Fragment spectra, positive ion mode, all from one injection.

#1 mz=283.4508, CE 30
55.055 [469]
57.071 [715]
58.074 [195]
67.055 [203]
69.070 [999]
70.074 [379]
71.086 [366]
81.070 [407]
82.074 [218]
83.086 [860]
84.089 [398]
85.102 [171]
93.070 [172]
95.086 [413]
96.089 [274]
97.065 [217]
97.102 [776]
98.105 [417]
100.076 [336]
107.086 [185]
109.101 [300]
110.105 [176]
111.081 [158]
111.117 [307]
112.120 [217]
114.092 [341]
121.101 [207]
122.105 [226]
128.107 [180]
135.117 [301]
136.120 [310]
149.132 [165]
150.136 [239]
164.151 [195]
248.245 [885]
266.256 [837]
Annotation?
Fragments with one fitting formula: 83.086 C6H11+, 81.070 C6H9+, 71.086 C5H11+, 69.070 C5H9+, 67.055 C5H7+, 57.071 C4H9+, 55.055 C4H7+. No confident formula. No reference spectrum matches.

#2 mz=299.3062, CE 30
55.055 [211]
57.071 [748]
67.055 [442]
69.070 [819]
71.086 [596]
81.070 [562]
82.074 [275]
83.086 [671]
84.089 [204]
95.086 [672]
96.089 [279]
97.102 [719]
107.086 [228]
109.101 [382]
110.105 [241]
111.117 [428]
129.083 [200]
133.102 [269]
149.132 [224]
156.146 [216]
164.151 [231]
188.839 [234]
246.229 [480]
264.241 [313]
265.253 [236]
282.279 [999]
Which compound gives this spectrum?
Ion C18H39N2O+, likely [M+H]+ of C18H38N2O; structure open. Confidence 0.71.
Peaks: 149.132 = C11H17+ | 133.102 = C10H13+ | 111.117 = C8H15+ | 109.101 = C8H13+ | 107.086 = C8H11+ | 97.102 = C7H13+ | 95.086 = C7H11+ | 83.086 = C6H11+ | 81.070 = C6H9+ | 71.086 = C5H11+ | 69.070 = C5H9+ | 67.055 = C5H7+ | 57.071 = C4H9+ | 55.055 = C4H7+

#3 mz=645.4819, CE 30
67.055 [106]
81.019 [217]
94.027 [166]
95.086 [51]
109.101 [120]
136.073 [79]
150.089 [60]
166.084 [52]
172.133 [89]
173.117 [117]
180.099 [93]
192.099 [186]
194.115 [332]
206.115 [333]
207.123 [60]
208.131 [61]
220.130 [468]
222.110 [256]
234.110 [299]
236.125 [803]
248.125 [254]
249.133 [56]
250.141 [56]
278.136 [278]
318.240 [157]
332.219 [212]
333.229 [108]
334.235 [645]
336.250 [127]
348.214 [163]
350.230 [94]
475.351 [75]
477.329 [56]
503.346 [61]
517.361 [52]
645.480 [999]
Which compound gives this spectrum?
Fragments with one fitting formula: 109.101 C8H13+, 95.086 C7H11+, 67.055 C5H7+. No confident formula. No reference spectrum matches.

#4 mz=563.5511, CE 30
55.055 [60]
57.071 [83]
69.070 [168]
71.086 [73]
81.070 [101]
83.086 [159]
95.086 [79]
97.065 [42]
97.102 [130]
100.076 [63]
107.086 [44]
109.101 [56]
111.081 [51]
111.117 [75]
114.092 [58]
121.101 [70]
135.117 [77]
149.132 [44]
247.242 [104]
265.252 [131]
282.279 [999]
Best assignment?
The ion is C36H71N2O2+.

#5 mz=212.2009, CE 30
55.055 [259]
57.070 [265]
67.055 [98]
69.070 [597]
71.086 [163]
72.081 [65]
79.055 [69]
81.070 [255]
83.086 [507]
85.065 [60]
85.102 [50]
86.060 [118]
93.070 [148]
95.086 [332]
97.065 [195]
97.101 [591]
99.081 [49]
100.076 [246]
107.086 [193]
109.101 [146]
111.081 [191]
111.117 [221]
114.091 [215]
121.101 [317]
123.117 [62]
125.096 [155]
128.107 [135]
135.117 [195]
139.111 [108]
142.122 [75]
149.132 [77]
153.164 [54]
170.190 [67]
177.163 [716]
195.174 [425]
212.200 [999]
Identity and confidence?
The ion is C13H26NO+. Confidence 1.00.
Peaks: 212.200 = C13H26NO+ precursor | 170.190 = C11H24N+ loss of C2H2O | 153.164 = C11H21+ loss of C2H5NO | 149.132 = C11H17+ loss of C2H9NO | 142.122 = C8H16NO+ loss of C5H10 | 139.111 = C9H15O+ loss of C4H11N | 135.117 = C10H15+ loss of C3H11NO | 128.107 = C7H14NO+ loss of C6H12 | 125.096 = C8H13O+ loss of C5H13N | 123.117 = C9H15+ loss of C4H11NO | 114.091 = C6H12NO+ loss of C7H14 | 111.117 = C8H15+ | 111.081 = C7H11O+ | 109.101 = C8H13+ | 107.086 = C8H11+ | 100.076 = C5H10NO+ | 99.081 = C6H11O+ | 97.101 = C7H13+ | 97.065 = C6H9O+ | 95.086 = C7H11+ | 93.070 = C7H9+ | 86.060 = C4H8NO+ | 85.102 = C6H13+ | 85.065 = C5H9O+ | 83.086 = C6H11+ | 81.070 = C6H9+ | 79.055 = C6H7+ | 72.081 = C4H10N+ | 71.086 = C5H11+ | 69.070 = C5H9+ | 67.055 = C5H7+ | 57.070 = C4H9+ | 55.055 = C4H7+

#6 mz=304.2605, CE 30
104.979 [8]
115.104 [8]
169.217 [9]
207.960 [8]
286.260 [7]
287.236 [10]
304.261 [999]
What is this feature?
Best ion formula, uncertain: C18H35NNaO+. This ion alone may not settle the call.

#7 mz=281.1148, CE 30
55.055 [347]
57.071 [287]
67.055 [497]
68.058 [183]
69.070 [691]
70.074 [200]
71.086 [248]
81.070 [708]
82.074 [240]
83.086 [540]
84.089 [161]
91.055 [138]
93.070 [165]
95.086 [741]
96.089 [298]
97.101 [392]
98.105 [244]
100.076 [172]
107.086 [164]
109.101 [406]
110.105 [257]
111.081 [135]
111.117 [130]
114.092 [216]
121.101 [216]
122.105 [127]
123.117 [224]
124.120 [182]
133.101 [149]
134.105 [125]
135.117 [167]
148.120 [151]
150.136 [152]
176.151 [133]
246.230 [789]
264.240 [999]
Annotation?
Fragments with one fitting formula: 133.101 C10H13+, 123.117 C9H15+, 121.101 C9H13+, 114.092 C6H12NO+, 111.117 C8H15+, 111.081 C7H11O+, 109.101 C8H13+, 107.086 C8H11+, 100.076 C5H10NO+, 97.101 C7H13+, 95.086 C7H11+, 93.070 C7H9+, 91.055 C7H7+, 83.086 C6H11+, 81.070 C6H9+, 71.086 C5H11+, 69.070 C5H9+, 67.055 C5H7+, 57.071 C4H9+, 55.055 C4H7+. No confident formula. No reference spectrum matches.

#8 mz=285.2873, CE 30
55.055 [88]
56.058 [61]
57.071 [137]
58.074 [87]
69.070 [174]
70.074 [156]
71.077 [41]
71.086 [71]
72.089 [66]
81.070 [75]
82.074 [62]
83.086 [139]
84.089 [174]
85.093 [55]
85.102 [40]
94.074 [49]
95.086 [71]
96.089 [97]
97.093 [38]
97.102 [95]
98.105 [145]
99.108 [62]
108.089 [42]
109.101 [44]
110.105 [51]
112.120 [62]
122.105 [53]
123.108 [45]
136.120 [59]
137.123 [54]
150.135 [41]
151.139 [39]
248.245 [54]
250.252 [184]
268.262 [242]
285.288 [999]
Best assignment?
Losses from the precursor: NH3 to 268.262, H2O + NH3 to 250.252. Fragments with one fitting formula: 85.102 C6H13+, 83.086 C6H11+, 81.070 C6H9+, 71.086 C5H11+, 69.070 C5H9+, 57.071 C4H9+, 55.055 C4H7+. No confident formula. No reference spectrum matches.

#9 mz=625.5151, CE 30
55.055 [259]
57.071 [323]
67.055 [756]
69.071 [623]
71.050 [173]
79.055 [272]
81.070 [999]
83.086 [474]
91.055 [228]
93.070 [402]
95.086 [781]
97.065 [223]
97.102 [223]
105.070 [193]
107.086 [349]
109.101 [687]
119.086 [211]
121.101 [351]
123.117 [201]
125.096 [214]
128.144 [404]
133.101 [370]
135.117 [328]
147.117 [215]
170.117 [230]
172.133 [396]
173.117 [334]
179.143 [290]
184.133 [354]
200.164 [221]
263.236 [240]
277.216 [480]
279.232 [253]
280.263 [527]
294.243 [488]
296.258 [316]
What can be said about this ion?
Fragments with one fitting formula: 133.101 C10H13+, 128.144 C8H18N+, 125.096 C8H13O+, 123.117 C9H15+, 121.101 C9H13+, 119.086 C9H11+, 109.101 C8H13+, 107.086 C8H11+, 105.070 C8H9+, 97.102 C7H13+, 97.065 C6H9O+, 95.086 C7H11+, 93.070 C7H9+, 91.055 C7H7+, 83.086 C6H11+, 81.070 C6H9+, 79.055 C6H7+, 71.050 C4H7O+, 69.071 C5H9+, 67.055 C5H7+, 57.071 C4H9+, 55.055 C4H7+. Commonly read as 91.055 (benzyl or tropylium), though other structures fit. No confident formula. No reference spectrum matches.

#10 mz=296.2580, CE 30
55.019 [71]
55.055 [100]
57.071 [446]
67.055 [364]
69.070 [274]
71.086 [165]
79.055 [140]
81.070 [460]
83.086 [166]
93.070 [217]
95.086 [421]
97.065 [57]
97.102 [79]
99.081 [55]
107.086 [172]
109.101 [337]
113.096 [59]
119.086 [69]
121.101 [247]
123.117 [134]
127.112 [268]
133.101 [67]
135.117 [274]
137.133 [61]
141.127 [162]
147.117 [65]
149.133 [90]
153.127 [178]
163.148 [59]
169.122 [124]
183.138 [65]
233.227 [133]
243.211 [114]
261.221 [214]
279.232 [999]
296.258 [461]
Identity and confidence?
The ion is C18H34NO2+. Confidence 1.00.
Peaks: 296.258 = C18H34NO2+ precursor | 243.211 = C18H27+ loss of 2 H2O + NH3 | 233.227 = C17H29+ loss of CH5NO2 | 183.138 = C11H19O2+ | 169.122 = C10H17O2+ | 163.148 = C12H19+ | 153.127 = C10H17O+ | 149.133 = C11H17+ | 147.117 = C11H15+ | 141.127 = C9H17O+ | 137.133 = C10H17+ | 135.117 = C10H15+ | 133.101 = C10H13+ | 127.112 = C8H15O+ | 123.117 = C9H15+ | 121.101 = C9H13+ | 119.086 = C9H11+ | 113.096 = C7H13O+ | 109.101 = C8H13+ | 107.086 = C8H11+ | 99.081 = C6H11O+ | 97.102 = C7H13+ | 97.065 = C6H9O+ | 95.086 = C7H11+ | 93.070 = C7H9+ | 83.086 = C6H11+ | 81.070 = C6H9+ | 79.055 = C6H7+ | 71.086 = C5H11+ | 69.070 = C5H9+ | 67.055 = C5H7+ | 57.071 = C4H9+ | 55.055 = C4H7+ | 55.019 = C3H3O+

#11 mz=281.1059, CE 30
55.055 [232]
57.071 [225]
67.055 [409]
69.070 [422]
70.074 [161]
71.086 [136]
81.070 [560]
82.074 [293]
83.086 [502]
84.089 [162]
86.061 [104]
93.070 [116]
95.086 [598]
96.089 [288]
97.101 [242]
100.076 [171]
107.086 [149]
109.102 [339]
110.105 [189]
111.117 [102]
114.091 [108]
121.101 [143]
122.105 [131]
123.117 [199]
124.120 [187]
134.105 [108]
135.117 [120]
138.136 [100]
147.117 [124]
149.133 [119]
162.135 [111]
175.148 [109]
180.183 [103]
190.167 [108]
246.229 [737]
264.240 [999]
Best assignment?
Fragments with one fitting formula: 149.133 C11H17+, 135.117 C10H15+, 123.117 C9H15+, 121.101 C9H13+, 114.091 C6H12NO+, 111.117 C8H15+, 109.102 C8H13+, 107.086 C8H11+, 100.076 C5H10NO+, 97.101 C7H13+, 95.086 C7H11+, 93.070 C7H9+, 86.061 C4H8NO+, 83.086 C6H11+, 81.070 C6H9+, 71.086 C5H11+, 69.070 C5H9+, 67.055 C5H7+, 57.071 C4H9+, 55.055 C4H7+. No confident formula. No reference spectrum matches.

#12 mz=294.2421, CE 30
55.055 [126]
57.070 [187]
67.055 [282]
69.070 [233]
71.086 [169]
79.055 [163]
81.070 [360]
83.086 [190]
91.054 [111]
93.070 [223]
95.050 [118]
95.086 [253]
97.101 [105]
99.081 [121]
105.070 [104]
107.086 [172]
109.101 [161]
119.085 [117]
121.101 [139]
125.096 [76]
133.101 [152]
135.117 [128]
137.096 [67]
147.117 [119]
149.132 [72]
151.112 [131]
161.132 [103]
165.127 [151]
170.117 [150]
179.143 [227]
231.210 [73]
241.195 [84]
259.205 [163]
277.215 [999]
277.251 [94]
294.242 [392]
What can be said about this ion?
Best ion formula, uncertain: C18H32NO2+. Confidence 0.66.
Peaks: 294.242 = C18H32NO2+ precursor | 179.143 = C12H19O+ | 165.127 = C11H17O+ | 151.112 = C10H15O+ | 149.132 = C11H17+ | 147.117 = C11H15+ | 137.096 = C9H13O+ | 135.117 = C10H15+ | 133.101 = C10H13+ | 125.096 = C8H13O+ | 121.101 = C9H13+ | 119.085 = C9H11+ | 109.101 = C8H13+ | 107.086 = C8H11+ | 105.070 = C8H9+ | 99.081 = C6H11O+ | 97.101 = C7H13+ | 95.086 = C7H11+ | 95.050 = C6H7O+ | 93.070 = C7H9+ | 91.054 = C7H7+ | 83.086 = C6H11+ | 81.070 = C6H9+ | 79.055 = C6H7+ | 71.086 = C5H11+ | 69.070 = C5H9+ | 67.055 = C5H7+ | 57.070 = C4H9+ | 55.055 = C4H7+

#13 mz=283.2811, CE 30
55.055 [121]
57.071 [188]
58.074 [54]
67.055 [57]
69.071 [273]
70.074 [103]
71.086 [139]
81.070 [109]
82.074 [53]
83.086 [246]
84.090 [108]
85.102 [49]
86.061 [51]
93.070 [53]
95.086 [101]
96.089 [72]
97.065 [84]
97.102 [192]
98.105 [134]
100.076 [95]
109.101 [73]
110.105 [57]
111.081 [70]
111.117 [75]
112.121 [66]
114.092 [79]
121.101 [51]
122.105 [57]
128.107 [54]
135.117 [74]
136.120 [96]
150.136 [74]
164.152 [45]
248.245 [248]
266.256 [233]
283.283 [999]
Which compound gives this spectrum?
Losses from the precursor: NH3 to 266.256, H2O + NH3 to 248.245. Fragments with one fitting formula: 83.086 C6H11+, 81.070 C6H9+, 71.086 C5H11+, 69.071 C5H9+, 67.055 C5H7+. No confident formula. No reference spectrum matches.

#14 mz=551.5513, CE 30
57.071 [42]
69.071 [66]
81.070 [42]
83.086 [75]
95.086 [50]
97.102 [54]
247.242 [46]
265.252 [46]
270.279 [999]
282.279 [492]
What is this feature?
The ion is C35H71N2O2+.

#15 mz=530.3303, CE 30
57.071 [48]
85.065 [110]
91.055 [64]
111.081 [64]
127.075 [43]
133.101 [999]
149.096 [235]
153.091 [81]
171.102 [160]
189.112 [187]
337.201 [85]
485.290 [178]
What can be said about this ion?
Fragments with one fitting formula: 149.096 C10H13O+, 133.101 C10H13+, 111.081 C7H11O+, 91.055 C7H7+, 85.065 C5H9O+. Formula candidates: C31H48NO4S+ (score 0.32, explains 81%); C25H49NNaO9+ (score 0.15, explains 86%). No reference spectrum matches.

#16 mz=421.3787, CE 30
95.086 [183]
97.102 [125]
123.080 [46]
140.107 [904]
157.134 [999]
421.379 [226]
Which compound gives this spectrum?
Best ion formula, uncertain: C26H49N2O2+. Confidence 0.69.
Peaks: 421.379 = C26H49N2O2+ precursor | 157.134 = C8H17N2O+ | 140.107 = C8H14NO+ | 123.080 = C8H11O+ | 97.102 = C7H13+ | 95.086 = C7H11+
